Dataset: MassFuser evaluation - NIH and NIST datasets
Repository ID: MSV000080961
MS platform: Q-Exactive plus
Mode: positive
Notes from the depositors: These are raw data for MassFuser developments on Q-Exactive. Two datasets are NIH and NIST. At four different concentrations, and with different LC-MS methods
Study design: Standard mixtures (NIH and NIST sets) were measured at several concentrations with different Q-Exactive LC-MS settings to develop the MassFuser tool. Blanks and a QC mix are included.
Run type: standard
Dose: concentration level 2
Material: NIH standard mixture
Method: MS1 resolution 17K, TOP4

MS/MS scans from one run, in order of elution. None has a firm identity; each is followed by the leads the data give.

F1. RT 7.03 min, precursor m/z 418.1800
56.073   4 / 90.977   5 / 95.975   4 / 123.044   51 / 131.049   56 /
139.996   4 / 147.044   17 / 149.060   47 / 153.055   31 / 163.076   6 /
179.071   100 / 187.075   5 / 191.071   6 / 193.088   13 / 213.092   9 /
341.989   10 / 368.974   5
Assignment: Formula candidates: C21H28N3O4S+, score 0.71. If right, neutral C21H27N3O4S, [M+H]+. If C21H28N3O4S+: fragments: 213.092 C14H13O2+, 191.071 C11H11O3+, 187.075 C12H11O2+, 179.071 C10H11O3+, 163.076 C10H11O2+, 153.055 C8H9O3+, 149.060 C9H9O2+, 147.044 C9H7O2+, 131.049 C9H7O+, 123.044 C7H7O2+. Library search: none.

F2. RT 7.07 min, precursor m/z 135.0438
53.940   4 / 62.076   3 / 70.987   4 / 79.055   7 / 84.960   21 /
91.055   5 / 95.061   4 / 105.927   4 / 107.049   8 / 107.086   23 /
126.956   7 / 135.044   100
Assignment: Composition C8H7O2+; not identified further. May be an in-source fragment.

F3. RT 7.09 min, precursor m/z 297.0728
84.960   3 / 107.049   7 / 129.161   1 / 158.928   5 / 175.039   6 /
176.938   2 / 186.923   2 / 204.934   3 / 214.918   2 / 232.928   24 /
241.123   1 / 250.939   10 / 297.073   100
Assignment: Reads as inorganic or metal-containing ion.

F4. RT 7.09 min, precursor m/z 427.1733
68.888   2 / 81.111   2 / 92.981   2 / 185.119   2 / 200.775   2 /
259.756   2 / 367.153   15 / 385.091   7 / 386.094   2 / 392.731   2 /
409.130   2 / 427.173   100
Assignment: Composition C22H28NaO7+; not identified further. Another ion of the same compound would help confirm this.

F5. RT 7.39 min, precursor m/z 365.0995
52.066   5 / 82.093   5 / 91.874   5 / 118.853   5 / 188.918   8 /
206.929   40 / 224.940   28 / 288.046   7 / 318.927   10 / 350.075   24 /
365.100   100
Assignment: Composition C19H18NaO6+; not identified further. This scan alone may not settle the call.

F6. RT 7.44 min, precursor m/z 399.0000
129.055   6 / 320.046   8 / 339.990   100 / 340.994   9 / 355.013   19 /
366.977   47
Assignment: By mass alone: 129.055 C6H9O3+. Formula candidates: C15H11O11S+, score 0.10. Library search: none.

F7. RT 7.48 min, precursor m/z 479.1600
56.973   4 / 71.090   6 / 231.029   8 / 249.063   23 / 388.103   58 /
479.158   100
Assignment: Best ion formula, uncertain: C27H24N2NaO5+. This scan alone may not settle the call.
Peak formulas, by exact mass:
479.158: C27H24N2NaO5+ (precursor)
249.063: C13H10N2NaO2+
231.029: C12H7O5+

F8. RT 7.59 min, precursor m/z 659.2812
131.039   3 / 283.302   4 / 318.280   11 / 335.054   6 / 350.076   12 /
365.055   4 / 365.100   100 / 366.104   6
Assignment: Formula candidates: C33H43N2O12+, score 0.10. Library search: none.

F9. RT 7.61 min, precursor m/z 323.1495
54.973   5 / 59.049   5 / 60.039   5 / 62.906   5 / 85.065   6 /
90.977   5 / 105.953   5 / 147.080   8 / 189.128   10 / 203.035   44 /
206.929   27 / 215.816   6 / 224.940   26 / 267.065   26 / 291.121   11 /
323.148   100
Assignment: By mass alone: 85.065 C5H9O+, 59.049 C3H7O+. Formula: undetermined. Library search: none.

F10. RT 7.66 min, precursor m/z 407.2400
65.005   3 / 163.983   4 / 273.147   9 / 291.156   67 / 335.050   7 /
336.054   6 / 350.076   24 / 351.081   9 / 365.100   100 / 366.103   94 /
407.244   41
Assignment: Best ion formula, uncertain: C21H36NaO6+. This scan alone may not settle the call. Much of the strong signal is not assigned to this ion.

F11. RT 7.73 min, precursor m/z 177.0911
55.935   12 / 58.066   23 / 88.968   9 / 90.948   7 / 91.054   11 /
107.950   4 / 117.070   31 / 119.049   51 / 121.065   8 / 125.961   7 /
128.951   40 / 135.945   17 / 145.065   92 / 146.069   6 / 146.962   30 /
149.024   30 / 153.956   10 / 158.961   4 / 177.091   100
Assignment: Best ion formula, uncertain: C11H13O2+. May be an in-source fragment.
Peak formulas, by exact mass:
177.091: C11H13O2+ (precursor)
145.065: C10H9O+ (CH4O lost)
121.065: C8H9O+ (C3H4O lost)
119.049: C8H7O+ (C3H6O lost)
117.070: C9H9+ (C2H4O2 lost)
91.054: C7H7+ (C4H6O2 lost)

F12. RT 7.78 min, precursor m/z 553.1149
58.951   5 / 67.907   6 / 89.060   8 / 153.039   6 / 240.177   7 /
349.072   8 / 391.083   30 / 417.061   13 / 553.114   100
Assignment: Best ion formula, uncertain: C31H21O10+. This scan alone may not settle the call.
Structure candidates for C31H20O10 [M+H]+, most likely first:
Sequoiaflavone, COc1cc(O)c2c(=O)cc(-c3ccc(O)c(-c4c(O)cc(O)c5c(=O)cc(-c6ccc(O)cc6)oc45)c3)oc2c1: 0.14
COc1c(-c2c(O)cc(O)c3c(=O)cc(-c4ccc(O)cc4)oc23)c(O)cc2oc(-c3ccc(O)cc3)cc(=O)c12: 0.07
COc1ccc(-c2cc(O)c3c(=O)cc(O)cc-3o2)cc1-c1c(O)cc(O)c2c(=O)cc(-c3ccc(O)cc3)oc12: 0.05
COc1cc(O)c2c(=O)cc(-c3ccc(O)cc3)oc2c1-c1c(-c2ccc(O)cc2)oc2cc(O)cc(O)c2c1=O: 0.03
COc1cc(O)c2c(=O)cc(-c3ccc(O)cc3)oc2c1-c1cc(-c2cc(O)c3c(=O)cc(O)cc-3o2)ccc1O: 0.03
none of these: 0.68
Peak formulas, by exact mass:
553.114: C31H21O10+ (precursor)
417.061: C23H13O8+
391.083: C22H15O7+
349.072: C20H13O6+

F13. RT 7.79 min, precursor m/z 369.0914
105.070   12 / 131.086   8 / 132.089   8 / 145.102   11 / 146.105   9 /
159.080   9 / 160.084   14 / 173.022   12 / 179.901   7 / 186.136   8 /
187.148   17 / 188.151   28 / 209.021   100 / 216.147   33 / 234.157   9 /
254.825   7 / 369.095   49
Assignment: By mass alone: 145.102 C11H13+, 131.086 C10H11+, 105.070 C8H9+. Formula: undetermined. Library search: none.

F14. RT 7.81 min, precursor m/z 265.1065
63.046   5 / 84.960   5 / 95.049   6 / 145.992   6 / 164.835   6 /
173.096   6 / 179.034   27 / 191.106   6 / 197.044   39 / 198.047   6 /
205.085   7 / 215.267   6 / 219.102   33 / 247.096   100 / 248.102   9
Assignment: Likely formula C14H16O5 ([M+H]+, ion C14H17O5+).
Structure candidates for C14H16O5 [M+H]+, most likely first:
Oxosorbicillinol (tautomer), CC=CC=CC(O)=C1C(=O)C(C)(O)C(=O)C(C)=C1O: 0.20
none of these: 0.80
Peak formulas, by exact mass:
247.096: C14H15O4+ (H2O lost)
219.102: C13H15O3+ (CH2O2 lost)
205.085: C12H13O3+ (C2H4O2 lost)
197.044: C9H9O5+ (C5H8 lost)
191.106: C12H15O2+ (C2H2O3 lost)
179.034: C9H7O4+ (C5H10O lost)
173.096: C12H13O+ (C2H4O4 lost)
95.049: C6H7O+

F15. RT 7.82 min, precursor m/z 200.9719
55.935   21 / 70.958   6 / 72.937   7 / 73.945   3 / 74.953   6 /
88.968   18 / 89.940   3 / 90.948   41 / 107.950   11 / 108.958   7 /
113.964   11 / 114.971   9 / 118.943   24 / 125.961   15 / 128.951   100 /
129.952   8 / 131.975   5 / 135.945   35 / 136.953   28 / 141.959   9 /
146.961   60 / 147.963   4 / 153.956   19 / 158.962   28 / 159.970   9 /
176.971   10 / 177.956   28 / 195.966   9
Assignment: Reads as inorganic or metal-containing ion.
